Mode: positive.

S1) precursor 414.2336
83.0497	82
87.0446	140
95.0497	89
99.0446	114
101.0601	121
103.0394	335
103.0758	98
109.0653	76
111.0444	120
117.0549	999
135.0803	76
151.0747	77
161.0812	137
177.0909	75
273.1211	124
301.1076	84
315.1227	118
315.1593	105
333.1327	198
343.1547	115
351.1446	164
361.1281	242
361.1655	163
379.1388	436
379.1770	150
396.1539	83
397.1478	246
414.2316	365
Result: Tentatively COC(=O)CCOCCOCCOCCOCCOCCOCC(=O)OC or a related isomer (C17H32O10, [M+NH4]+). Retention 4.1 min.

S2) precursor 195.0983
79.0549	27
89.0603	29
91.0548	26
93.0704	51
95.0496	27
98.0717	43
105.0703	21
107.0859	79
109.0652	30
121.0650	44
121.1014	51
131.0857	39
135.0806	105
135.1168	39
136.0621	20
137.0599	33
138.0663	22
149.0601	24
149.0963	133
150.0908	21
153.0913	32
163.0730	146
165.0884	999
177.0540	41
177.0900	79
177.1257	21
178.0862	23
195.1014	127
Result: Precursor loses CH2O to 165.0884, CH4O to 163.0730. Retention 4.2 min.

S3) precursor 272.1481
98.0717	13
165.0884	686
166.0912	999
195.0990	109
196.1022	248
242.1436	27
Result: Best ion formula, uncertain: C13H22NO5+. This scan alone may not settle the call. Some main peaks are unassigned, so the spectrum may be mixed. Retention 4.4 min.

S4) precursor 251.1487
89.0603	75	C4H9O2+
99.0809	38
103.0757	37
105.0703	35
107.0860	35
110.0604	65
117.0549	999	C5H9O3+
117.0912	746	C6H13O2+
124.0759	52
131.0855	34
135.0806	40
138.0914	54
145.1012	50
149.0963	47	C10H13O+
159.1167	39
161.0962	33
163.1116	40
173.0960	61
175.1330	59	C9H19O3+
177.0908	33
187.1116	54
188.1068	43
191.1058	66
205.1214	57
206.1175	34
233.1184	70
233.1542	45
234.1125	47
Result: Best ion formula, uncertain: C11H23O6+. This spectrum alone may not be enough to confirm it. Retention 4.6 min.

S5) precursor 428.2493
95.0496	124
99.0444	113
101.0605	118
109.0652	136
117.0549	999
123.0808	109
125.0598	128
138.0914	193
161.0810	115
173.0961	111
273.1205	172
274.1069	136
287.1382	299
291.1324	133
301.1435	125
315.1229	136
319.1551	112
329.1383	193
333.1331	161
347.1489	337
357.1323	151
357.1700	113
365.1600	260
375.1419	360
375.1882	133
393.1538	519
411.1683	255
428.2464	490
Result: By mass alone: 161.0810 C7H13O4+, 138.0914 C8H12NO+, 125.0598 C7H9O2+, 123.0808 C8H11O+, 117.0549 C5H9O3+, 109.0652 C7H9O+, 99.0444 C5H7O2+, 95.0496 C6H7O+. Retention 5.0 min.

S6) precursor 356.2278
89.0602	102	C4H9O2+
103.0758	113	C5H11O2+
109.0652	40
117.0549	999	C5H9O3+
117.0912	300	C6H13O2+
147.1017	56	C7H15O3+
161.0810	107	C7H13O4+
161.1174	51	C8H17O3+
187.1115	39
215.1067	51
229.1218	52
233.1173	56
243.1014	38
243.1375	38
247.1329	52
257.1172	50
261.1126	58
275.1281	107
275.1641	42
279.1232	47
285.1488	39
293.1380	100
303.1230	101
303.1594	96
321.1333	220
321.1703	120
339.1435	155
356.2246	90	precursor
Result: Best ion formula, uncertain: C15H34NO8+. Retention 5.2 min.

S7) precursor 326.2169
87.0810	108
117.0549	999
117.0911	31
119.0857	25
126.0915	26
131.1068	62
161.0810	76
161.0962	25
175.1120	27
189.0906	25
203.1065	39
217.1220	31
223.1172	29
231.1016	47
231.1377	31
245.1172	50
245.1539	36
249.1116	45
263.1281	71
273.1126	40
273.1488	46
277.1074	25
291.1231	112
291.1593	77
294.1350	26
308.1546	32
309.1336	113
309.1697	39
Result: By mass alone: 131.1068 C7H15O2+, 117.0549 C5H9O3+. Retention 5.7 min.

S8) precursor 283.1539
83.0861	437	C6H11+
95.0860	305	C7H11+
98.9846	451
99.0445	310	C5H7O2+
107.0859	426	C8H11+
109.0651	326	C7H9O+
119.0857	391	C9H11+
123.0806	415	C8H11O+
131.0856	304	C10H11+
133.1012	327
135.0805	378
145.1013	468	C11H13+
149.0961	357	C10H13O+
159.1170	530	C12H15+
161.0961	305	C11H13O+
163.1116	343	C11H15O+
177.0894	781
187.1117	620	C13H15O+
191.1066	470	C12H15O2+
201.1273	313	C14H17O+
205.1223	983	C13H17O2+
219.1379	667	C14H19O2+
223.1318	400
233.1171	759	C14H17O3+
237.1482	304	C14H21O3+
247.1326	685	C15H19O3+
265.0987	558
265.1438	999	C15H21O4+
Result: Likely formula C15H22O5 ([M+H]+, ion C15H23O5+). Retention 6.0 min.

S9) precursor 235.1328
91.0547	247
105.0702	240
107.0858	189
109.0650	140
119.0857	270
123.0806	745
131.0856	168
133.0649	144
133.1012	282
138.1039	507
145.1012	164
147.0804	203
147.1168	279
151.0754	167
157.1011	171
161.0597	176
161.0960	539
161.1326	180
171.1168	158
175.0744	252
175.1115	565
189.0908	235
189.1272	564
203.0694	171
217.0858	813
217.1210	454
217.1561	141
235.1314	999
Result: Precursor loses CH2O2 to 189.1272, C2H6O to 189.0908, C2H4O2 to 175.1115, C2H2O3 to 161.1326. By mass alone: 171.1168 C13H15+, 161.1326 C12H17+, 157.1011 C12H13+, 151.0754 C9H11O2+, 147.1168 C11H15+, 145.1012 C11H13+, 131.0856 C10H11+, 123.0806 C8H11O+, 119.0857 C9H11+, 109.0650 C7H9O+, 107.0858 C8H11+, 105.0702 C8H9+, 91.0547 C7H7+. Retention 6.0 min.

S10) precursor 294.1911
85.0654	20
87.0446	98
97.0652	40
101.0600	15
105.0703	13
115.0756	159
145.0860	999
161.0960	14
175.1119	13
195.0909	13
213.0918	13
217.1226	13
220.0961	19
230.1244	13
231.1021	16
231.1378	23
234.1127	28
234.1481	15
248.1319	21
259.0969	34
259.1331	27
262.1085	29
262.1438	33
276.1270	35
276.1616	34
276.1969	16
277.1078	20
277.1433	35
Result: By mass alone: 145.0860 C7H13O3+, 115.0756 C6H11O2+. Tentative formulas, best first: C13H28NO6+, score 0.47. Retention 6.0 min.

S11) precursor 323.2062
81.0705	56	C6H9+
107.0859	50	C8H11+
109.0651	58	C7H9O+
117.0549	133	C5H9O3+
119.0858	48	C9H11+
131.0704	999	C6H11O3+
133.1012	48
135.0806	48
145.1013	48	C11H13+
149.0962	49	C10H13O+
157.1010	61	C12H13+
159.1167	47	C12H15+
161.0962	50	C11H13O+
171.1170	51	C13H15+
175.1119	53	C12H15O+
199.1119	54
203.1065	62
217.1222	83
231.1377	62
245.1170	100
259.1335	72
259.1694	56
263.1273	63
277.1552	135
287.1280	54
287.1644	66
305.1439	148
305.1763	74
Result: Best ion formula, uncertain: C15H31O7+. Retention 6.1 min.

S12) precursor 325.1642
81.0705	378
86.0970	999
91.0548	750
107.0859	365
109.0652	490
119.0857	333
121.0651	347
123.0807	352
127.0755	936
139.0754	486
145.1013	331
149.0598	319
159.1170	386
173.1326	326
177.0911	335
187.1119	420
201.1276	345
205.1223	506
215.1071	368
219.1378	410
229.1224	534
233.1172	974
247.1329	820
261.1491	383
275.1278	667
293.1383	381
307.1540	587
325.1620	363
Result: Precursor loses H2O to 307.1540, CH4O to 293.1383, CH2O2 + H2O to 261.1491, C6H12O6 to 145.1013. By mass alone: 173.1326 C13H17+, 159.1170 C12H15+, 145.1013 C11H13+, 139.0754 C8H11O2+, 127.0755 C7H11O2+, 123.0807 C8H11O+, 121.0651 C8H9O+, 119.0857 C9H11+, 109.0652 C7H9O+, 107.0859 C8H11+. Retention 6.9 min.

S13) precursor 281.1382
90.9676	331
97.0652	144	C6H9O+
107.0858	160	C8H11+
109.1015	154	C8H13+
119.0858	194	C9H11+
123.0806	181	C8H11O+
133.1012	197
147.1168	152	C11H15+
153.0546	999	C8H9O3+
157.1012	152	C12H13+
161.0960	252	C11H13O+
175.1117	329	C12H15O+
189.0910	189	C12H13O2+
189.1273	202	C13H17O+
203.1067	361	C13H15O2+
203.1430	221	C14H19O+
207.1012	159	C12H15O3+
217.1228	172	C14H17O2+
221.1169	388	C13H17O3+
231.1018	180	C14H15O3+
231.1376	176
233.0379	153
235.1326	231	C14H19O3+
245.1537	192
249.1122	352	C14H17O4+
263.1278	245	C15H19O4+
263.1642	297
281.1379	510	precursor
Result: Ion formula C15H21O5+; adduct and structure open. This scan alone may not settle the call. Retention 7.0 min.

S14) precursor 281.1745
93.0703	406	C7H9+
95.0859	487	C7H11+
105.0702	402	C8H9+
107.0859	570	C8H11+
119.0857	605	C9H11+
121.1014	435
133.1012	630
145.1013	410	C11H13+
147.1168	543	C11H15+
157.1011	440
161.0961	656	C11H13O+
161.1324	593	C12H17+
171.1166	492	C13H15+
175.1118	592	C12H15O+
175.1480	491	C13H19+
185.1325	521	C14H17+
189.0910	404
189.1273	730	C13H17O+
203.1067	568	C13H15O2+
203.1430	954	C14H19O+
217.1223	578	C14H17O2+
221.1163	568	C13H17O3+
221.1529	621	C14H21O2+
231.1377	832	C15H19O2+
235.1690	604	C15H23O2+
245.1535	660	C16H21O2+
249.1472	731
263.1630	999
Result: Ion formula C16H25O4+; adduct and structure open. Retention 8.3 min.

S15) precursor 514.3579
81.0704	13
85.0654	20
87.0446	112	C4H7O2+
93.0705	13
95.0859	19
97.0654	13
99.0445	13
101.0600	19
103.0757	35
107.0858	15
109.0651	15
109.1013	14
115.0755	20
117.0549	48	C5H9O3+
117.0912	63	C6H13O2+
119.0858	18
121.0648	13
121.1015	16
123.0809	17
131.0704	835	C6H11O3+
133.1013	12
135.0806	12
145.0860	999	C7H13O3+
161.0962	14
161.1176	14
175.1330	24
189.1121	65	C9H17O4+
203.1278	17
Result: Likely formula C24H48O10 ([M+NH4]+, ion C24H52NO10+). This scan alone may not settle the call. Retention 8.4 min.

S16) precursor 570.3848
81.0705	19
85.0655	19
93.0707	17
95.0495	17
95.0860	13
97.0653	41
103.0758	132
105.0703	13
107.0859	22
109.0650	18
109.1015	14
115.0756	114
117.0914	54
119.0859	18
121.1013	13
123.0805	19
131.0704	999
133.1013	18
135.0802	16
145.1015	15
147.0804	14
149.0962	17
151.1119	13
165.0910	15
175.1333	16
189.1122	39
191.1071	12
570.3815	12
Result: Tentative formulas, best first: C27H56NO11+, score 0.73. The first would be C27H52O11 as [M+NH4]+. Assuming C27H56NO11+: fragments: 131.0704 C6H11O3+, 117.0914 C6H13O2+, 115.0756 C6H11O2+, 103.0758 C5H11O2+, 97.0653 C6H9O+. Retention 8.8 min.

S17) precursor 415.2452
81.0705	243	C6H9+
83.0862	358	C6H11+
93.0703	134	C7H9+
95.0861	191	C7H11+
98.9847	611	H4O4P+
101.0965	334	C6H13O+
105.0702	132	C8H9+
107.0859	197	C8H11+
109.0651	154	C7H9O+
109.1015	143	C8H13+
119.0857	179	C9H11+
121.1015	182
123.0807	138	C8H11O+
125.0000	280	C2H6O4P+
133.1013	152
135.0807	171
143.0105	999	C2H8O5P+
145.1010	127	C11H13+
161.0957	131	C11H13O+
197.0576	162	C6H14O5P+
199.0730	994	C6H16O5P+
243.0991	940	C8H20O6P+
297.1463	453	C12H26O6P+
299.1624	253	C12H28O6P+
315.1577	163	C12H28O7P+
343.1883	163	C14H32O7P+
397.2439	196
415.2484	231	precursor
Result: [M+H]+ of C18H39O8P; probably bis(2-butoxyethyl) 2-(3-hydroxybutoxy)ethyl phosphate, CCCCOCCOP(=O)(OCCOCCCC)OCCOCCC(C)O or a near isomer. Retention 9.0 min.

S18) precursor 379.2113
81.0705	560	C6H9+
93.0704	446	C7H9+
95.0860	630	C7H11+
105.0704	381	C8H9+
107.0859	606	C8H11+
109.1016	519	C8H13+
119.0858	563	C9H11+
121.1014	525
123.0807	423	C8H11O+
133.1013	578
135.0806	407
145.1013	478	C11H13+
147.1167	389	C11H15+
149.0959	356	C10H13O+
157.1010	383	C12H13+
159.1170	363	C12H15+
161.0961	413	C11H13O+
171.1168	364	C13H15+
173.0961	345	C12H13O+
217.1237	416
255.1746	351	C18H23O+
269.1543	426	C18H21O2+
283.1695	662	C19H23O2+
301.1806	581	C19H25O3+
329.1750	603	C20H25O4+
347.1854	489	C20H27O5+
361.2001	430	C21H29O5+
379.2111	999	precursor
Result: Likely formula C21H30O6 ([M+H]+, ion C21H31O6+). Retention 9.3 min.

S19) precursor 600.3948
81.0704	15
85.0655	19
87.0446	110	C4H7O2+
93.0703	17
95.0496	18
95.0860	22
97.0653	18
101.0602	147	C5H9O2+
105.0701	17
107.0859	21
109.0652	15
109.1016	17
115.0756	32
117.0546	12
117.0913	36
119.0860	14
121.1017	18
131.0705	107	C6H11O3+
133.1012	19
135.0801	15
135.1169	12
145.0860	999	C7H13O3+
147.1170	14
149.0963	13
159.1169	13
161.0960	12
175.1331	21
203.1279	23
Result: Likely formula C28H54O12 ([M+NH4]+, ion C28H58NO12+). Retention 9.9 min.

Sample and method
Source given for the study: environmental samples
Mass spectrometer: Q Exactive
Preparation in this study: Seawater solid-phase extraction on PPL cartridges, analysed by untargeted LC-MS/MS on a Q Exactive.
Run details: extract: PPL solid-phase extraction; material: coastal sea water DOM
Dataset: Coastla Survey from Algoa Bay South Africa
